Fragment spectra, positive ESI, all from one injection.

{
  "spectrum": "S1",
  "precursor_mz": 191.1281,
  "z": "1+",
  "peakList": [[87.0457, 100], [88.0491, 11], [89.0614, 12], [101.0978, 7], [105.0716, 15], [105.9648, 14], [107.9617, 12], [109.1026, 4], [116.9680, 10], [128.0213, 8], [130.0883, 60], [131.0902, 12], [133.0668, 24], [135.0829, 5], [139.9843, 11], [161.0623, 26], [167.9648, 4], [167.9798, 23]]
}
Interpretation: C9H19O4+; most likely C9H18O4 as [M+H]+. No structure assigned. Some main peaks are unassigned, so the spectrum may be mixed. Eluted at 200 s.

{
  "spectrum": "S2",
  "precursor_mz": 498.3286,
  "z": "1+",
  "peakList": [[89.0610, 7], [94.0673, 3], [102.0929, 4], [107.0866, 5, "C8H11+"], [127.0403, 4], [127.0833, 3], [133.0874, 7], [187.1491, 4], [215.1278, 100, "C11H19O4+"], [216.1335, 13], [259.1332, 4], [259.1584, 16, "C16H21NO2+•"], [260.1597, 4], [303.1848, 14], [304.1878, 4], [347.2112, 3], [435.2607, 23, "C21H39O9+ loss of C2H9NO"], [436.2684, 5]]
}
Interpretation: C23H48NO10+; most likely C23H44O10 as [M+NH4]+. No structure assigned. (p = 0.74). Eluted at 201 s.

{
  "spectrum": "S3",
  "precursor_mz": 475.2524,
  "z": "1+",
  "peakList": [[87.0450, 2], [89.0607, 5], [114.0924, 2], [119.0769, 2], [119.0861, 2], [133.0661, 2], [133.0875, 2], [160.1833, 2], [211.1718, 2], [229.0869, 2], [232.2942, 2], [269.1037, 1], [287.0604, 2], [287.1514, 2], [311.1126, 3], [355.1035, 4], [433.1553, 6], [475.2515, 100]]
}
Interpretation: Best ion formula, uncertain: C21H40NaO10+. This ion alone may not settle the call. Eluted at 202 s.

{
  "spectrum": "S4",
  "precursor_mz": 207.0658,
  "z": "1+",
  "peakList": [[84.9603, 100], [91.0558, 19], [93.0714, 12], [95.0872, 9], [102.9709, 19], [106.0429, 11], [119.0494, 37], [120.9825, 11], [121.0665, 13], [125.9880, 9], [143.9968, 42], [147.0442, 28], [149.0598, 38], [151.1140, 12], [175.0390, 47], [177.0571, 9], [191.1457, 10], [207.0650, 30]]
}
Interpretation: Best ion formula, uncertain: C11H11O4+. Some main peaks are unassigned, so the spectrum may be mixed. Eluted at 202 s.

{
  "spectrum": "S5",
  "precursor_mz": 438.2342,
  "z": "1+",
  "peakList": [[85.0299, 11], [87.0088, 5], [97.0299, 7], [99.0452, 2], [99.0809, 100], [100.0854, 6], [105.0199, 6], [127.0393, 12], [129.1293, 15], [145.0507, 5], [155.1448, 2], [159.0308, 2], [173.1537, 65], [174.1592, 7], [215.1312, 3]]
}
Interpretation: Fragments with one fitting formula: 127.0393 C6H7O3+, 99.0809 C6H11O+. Eluted at 203 s.

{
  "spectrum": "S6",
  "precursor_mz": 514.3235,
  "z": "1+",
  "peakList": [[89.0602, 8, "C4H9O2+"], [97.1016, 5, "C7H13+"], [125.0963, 4, "C8H13O+"], [133.0860, 7, "C6H13O3+"], [145.0285, 5, "C9H5O2+"], [177.0546, 27, "C10H9O3+"], [178.0584, 3], [197.1202, 2], [215.0994, 3], [215.1278, 100, "C11H19O4+"], [216.1313, 14], [259.1539, 12, "C13H23O5+"], [260.1621, 2], [303.1802, 8], [347.2057, 4], [479.2847, 7, "C23H43O10+ loss of H2O + NH3"]]
}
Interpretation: C23H48NO11+; most likely C23H44O11 as [M+NH4]+. No structure assigned. A better scan would help confirm this. (p = 0.79). Eluted at 204 s.
Structure candidates for C23H44O11 [M+NH4]+, most likely first: O=C(O)CCCCCCCC(=O)OCCOCCOCCOCCOCCOCCOCCO (in silico): 0.12; O=C(CCCCCCCC(=O)OCCOCCOCCOCCO)OCCOCCOCCO (in silico): 0.05; other: 0.83

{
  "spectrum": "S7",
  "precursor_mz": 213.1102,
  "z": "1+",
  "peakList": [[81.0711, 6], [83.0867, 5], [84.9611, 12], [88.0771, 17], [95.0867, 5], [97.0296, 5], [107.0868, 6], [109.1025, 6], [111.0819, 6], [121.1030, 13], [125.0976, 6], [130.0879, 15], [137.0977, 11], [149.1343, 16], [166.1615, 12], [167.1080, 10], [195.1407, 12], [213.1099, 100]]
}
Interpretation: Best ion formula, uncertain: C9H18NaO4+. This ion alone may not settle the call. Eluted at 205 s.

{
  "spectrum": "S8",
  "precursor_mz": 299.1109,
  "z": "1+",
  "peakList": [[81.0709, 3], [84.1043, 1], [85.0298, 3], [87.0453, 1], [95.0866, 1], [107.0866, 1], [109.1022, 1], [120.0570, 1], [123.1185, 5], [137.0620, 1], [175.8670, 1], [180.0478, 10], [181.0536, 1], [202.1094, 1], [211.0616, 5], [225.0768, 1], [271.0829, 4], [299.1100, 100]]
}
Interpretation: Best ion formula, uncertain: C12H20NaO7+. Eluted at 208 s.

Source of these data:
Source: Zea mays
MS platform: Q-Exactive
Study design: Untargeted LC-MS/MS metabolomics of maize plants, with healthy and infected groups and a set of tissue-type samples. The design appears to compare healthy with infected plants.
Health: infected
Method: Q-Exactive LC-MS/MS
Study: 3D-Maize I
